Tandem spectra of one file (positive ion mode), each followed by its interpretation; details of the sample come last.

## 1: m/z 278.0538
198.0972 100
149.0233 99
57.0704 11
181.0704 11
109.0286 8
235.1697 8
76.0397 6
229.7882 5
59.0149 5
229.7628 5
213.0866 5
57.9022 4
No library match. No confident formula. Losses from the precursor: SO3 to 198.0972. Low-mass fragments fit 109.0286 C6H5O2+, 76.0397 C2H6NO2+, 57.0704 C4H9+. RT 1.9 min.

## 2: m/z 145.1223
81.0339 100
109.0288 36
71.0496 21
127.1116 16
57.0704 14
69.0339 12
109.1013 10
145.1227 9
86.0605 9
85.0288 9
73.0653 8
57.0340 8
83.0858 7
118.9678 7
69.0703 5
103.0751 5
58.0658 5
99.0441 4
C8H17O2+; most likely C8H16O2 as [M+H]+. No structure assigned. Much of the strong signal is not assigned to this ion. RT 1.9 min.

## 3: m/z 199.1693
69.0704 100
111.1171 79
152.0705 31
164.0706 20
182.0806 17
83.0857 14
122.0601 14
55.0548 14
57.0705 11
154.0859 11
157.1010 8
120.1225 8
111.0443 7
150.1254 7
Best ion formula, uncertain: C12H23O2+. The call may need more than this one scan. RT 1.9 min.
Peak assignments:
  55.0548 C4H7+
  57.0705 C4H9+
  69.0704 C5H9+
  83.0857 C6H11+
  111.1171 C8H15+ (C4H8O2 lost)

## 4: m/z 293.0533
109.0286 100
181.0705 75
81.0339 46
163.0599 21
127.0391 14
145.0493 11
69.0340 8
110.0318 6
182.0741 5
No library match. No confident formula. Low-mass fragments fit 127.0391 C6H7O3+, 109.0286 C6H5O2+, 81.0339 C5H5O+, 69.0340 C4H5O+. RT 1.9 min.

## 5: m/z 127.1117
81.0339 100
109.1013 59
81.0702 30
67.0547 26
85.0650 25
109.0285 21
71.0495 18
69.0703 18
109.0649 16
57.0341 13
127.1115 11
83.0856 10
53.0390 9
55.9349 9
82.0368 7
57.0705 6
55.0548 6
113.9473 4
C8H15O+; most likely C8H14O as [M+H]+. No structure assigned. RT 2.0 min.
Peak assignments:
  53.0390 C4H5+ (C4H10O lost)
  55.0548 C4H7+ (C4H8O lost)
  57.0341 C3H5O+ (C5H10 lost)
  57.0705 C4H9+ (C4H6O lost)
  67.0547 C5H7+ (C3H8O lost)
  69.0703 C5H9+ (C3H6O lost)
  71.0495 C4H7O+ (C4H8 lost)
  81.0702 C6H9+ (C2H6O lost)
  83.0856 C6H11+ (C2H4O lost)
  85.0650 C5H9O+ (C3H6 lost)
  109.1013 C8H13+ (H2O lost)
  127.1115 C8H15O+ (precursor)

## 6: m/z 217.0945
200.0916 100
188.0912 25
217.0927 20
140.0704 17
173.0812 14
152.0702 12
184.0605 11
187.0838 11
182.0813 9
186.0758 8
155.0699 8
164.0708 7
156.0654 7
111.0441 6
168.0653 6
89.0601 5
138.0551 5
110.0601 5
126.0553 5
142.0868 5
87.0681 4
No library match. No confident formula. Losses from the precursor: CH2O to 187.0838. Low-mass fragments fit 173.0812 C8H13O4+, 156.0654 C7H10NO3+, 138.0551 C7H8NO2+, 111.0441 C6H7O2+, 110.0601 C6H8NO+, 89.0601 C4H9O2+. RT 2.0 min.

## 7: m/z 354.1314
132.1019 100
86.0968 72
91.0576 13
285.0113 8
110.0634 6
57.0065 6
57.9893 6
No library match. No confident formula. Low-mass fragments fit 132.1019 C6H14NO2+, 86.0968 C5H12N+. RT 2.0 min.

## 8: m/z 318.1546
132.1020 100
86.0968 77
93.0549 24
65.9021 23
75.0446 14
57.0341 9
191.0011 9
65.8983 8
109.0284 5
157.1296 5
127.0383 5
Best ion formula, uncertain: C14H24NO7+. This scan alone may not settle the call. RT 2.0 min.
Peak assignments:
  57.0341 C3H5O+
  75.0446 C3H7O2+
  86.0968 C5H12N+
  93.0549 C3H9O3+
  109.0284 C6H5O2+
  127.0383 C6H7O3+
  132.1020 C6H14NO2+

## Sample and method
Organism: Pavona decussata
MS platform: ThermoTM Q-ExactiveTM mass spectrometer
Preparation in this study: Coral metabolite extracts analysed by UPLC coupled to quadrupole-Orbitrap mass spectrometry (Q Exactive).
Material: coral
Data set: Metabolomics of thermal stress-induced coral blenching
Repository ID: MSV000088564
